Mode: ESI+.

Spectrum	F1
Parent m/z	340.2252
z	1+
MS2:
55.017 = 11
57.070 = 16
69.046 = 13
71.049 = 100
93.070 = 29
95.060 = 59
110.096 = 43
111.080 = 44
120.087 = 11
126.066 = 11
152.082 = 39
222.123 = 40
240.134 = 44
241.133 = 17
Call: Fragments with one fitting formula: 93.070 C7H9+, 57.070 C4H9+, 55.017 C3H3O+. Formula: undetermined. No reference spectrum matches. tR 102 s.

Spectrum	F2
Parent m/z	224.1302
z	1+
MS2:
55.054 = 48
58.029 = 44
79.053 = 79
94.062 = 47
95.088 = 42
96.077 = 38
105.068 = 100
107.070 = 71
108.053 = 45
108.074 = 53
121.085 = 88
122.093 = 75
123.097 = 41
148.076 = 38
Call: Mass differences fit C5H7NO3 to 95.088. Fragments with one fitting formula: 121.085 C5H13O3+, 107.070 C4H11O3+, 58.029 C2H4NO+, 55.054 C4H7+. Formula: undetermined. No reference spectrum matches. tR 131 s.

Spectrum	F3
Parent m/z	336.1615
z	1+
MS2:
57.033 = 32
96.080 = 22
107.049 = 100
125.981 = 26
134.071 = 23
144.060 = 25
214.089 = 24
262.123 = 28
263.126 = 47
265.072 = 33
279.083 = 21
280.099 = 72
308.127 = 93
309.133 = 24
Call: Mass differences fit C4H8 to 280.099. Fragments with one fitting formula: 57.033 C3H5O+. Formula: undetermined. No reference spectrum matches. tR 107 s.

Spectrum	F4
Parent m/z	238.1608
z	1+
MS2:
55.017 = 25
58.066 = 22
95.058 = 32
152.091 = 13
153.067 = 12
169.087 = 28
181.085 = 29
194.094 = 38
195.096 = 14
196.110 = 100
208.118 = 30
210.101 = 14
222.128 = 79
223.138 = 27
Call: Fragments with one fitting formula: 58.066 C3H8N+. Formula: undetermined. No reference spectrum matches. tR 101 s.

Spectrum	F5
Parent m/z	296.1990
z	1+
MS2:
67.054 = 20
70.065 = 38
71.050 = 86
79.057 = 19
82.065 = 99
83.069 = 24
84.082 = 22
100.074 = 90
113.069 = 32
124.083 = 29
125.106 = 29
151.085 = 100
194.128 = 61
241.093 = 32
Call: Fragments with one fitting formula: 84.082 C5H10N+, 70.065 C4H8N+. Possible markers: 84.082 (lysine or pipecolate immonium), 70.065 (proline immonium). Formula: undetermined. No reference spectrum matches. tR 103 s.

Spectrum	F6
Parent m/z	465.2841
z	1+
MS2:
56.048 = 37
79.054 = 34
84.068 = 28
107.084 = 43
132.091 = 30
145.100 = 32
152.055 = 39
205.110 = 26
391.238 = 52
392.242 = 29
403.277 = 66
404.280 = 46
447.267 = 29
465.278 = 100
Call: Formula: undetermined. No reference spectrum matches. tR 134 s.

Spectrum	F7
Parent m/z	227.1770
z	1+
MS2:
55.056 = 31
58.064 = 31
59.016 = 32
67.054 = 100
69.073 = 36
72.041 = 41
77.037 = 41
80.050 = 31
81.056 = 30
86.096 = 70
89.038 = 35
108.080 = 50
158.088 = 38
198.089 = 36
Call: Fragments with one fitting formula: 80.050 C5H6N+. Formula: undetermined. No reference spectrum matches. tR 98 s.

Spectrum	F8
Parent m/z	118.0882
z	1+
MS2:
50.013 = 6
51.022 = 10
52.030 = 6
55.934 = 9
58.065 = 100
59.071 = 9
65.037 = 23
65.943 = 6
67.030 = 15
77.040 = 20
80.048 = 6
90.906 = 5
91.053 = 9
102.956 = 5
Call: Fragments with one fitting formula: 58.065 C3H8N+. Formula: undetermined. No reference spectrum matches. tR 150 s.

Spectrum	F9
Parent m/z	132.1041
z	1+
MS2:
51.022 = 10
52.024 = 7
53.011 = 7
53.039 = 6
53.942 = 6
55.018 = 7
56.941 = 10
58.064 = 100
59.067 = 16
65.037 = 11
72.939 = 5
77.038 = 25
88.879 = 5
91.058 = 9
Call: Formula: undetermined. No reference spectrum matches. tR 110 s.

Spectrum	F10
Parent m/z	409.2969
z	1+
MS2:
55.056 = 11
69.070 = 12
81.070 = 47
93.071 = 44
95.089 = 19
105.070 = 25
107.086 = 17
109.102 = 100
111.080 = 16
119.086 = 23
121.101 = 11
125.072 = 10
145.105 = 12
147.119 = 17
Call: Fragments with one fitting formula: 125.072 C6H9N2O+, 121.101 C9H13+, 119.086 C9H11+, 109.102 C8H13+, 107.086 C8H11+, 105.070 C8H9+, 93.071 C7H9+, 81.070 C6H9+, 69.070 C5H9+. Ranked ion formulas (unconfirmed): C21H45O5S+ (score 0.11, explains 73%). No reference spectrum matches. tR 157 s.

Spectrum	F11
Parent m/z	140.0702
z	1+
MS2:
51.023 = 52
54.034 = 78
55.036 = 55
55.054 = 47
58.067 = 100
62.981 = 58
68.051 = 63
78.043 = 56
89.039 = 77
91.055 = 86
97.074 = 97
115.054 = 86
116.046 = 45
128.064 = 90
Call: C7H10NO2+; most likely C7H9NO2 as [M+H]+. No structure assigned. Much of the strong signal is not assigned to this ion. tR 118 s.

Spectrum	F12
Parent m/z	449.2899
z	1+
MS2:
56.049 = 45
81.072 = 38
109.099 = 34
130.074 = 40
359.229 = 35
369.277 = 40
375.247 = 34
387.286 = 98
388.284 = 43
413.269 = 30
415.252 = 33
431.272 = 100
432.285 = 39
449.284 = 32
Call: Mass differences fit 2 H2O to 413.269. Fragments with one fitting formula: 56.049 C3H6N+. Formula: undetermined. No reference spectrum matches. tR 140 s.

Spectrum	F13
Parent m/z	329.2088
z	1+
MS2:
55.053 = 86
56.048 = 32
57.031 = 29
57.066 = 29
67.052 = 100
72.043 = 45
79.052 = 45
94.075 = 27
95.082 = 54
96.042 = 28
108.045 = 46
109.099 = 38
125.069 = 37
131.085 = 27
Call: Fragments with one fitting formula: 72.043 C3H6NO+, 56.048 C3H6N+. Formula: undetermined. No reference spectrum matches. tR 139 s.

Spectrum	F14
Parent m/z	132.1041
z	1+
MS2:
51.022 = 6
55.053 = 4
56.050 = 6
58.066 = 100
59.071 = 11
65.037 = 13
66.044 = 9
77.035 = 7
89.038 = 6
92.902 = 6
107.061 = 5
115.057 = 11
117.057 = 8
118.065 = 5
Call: Fragments with one fitting formula: 58.066 C3H8N+, 56.050 C3H6N+. Formula: undetermined. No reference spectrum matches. tR 148 s.

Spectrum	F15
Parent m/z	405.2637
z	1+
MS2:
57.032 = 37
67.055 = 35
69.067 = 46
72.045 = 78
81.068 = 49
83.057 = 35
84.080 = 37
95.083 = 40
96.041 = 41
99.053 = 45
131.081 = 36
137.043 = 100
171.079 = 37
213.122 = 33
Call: Fragments with one fitting formula: 84.080 C5H10N+, 72.045 C3H6NO+, 67.055 C5H7+. Possible markers: 84.080 (lysine or pipecolate immonium). Formula: undetermined. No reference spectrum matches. tR 146 s.

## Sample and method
Species named by the depositors: Marine sponges, algae and tunicates
Study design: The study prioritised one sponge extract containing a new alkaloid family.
Extract: n-BuOH partition of EtOH extract
Material: marine sponge n-BuOH extract
Method: UPLC-QTOF MS/MS, Agilent 6545
Study: Marine Specimens Lab
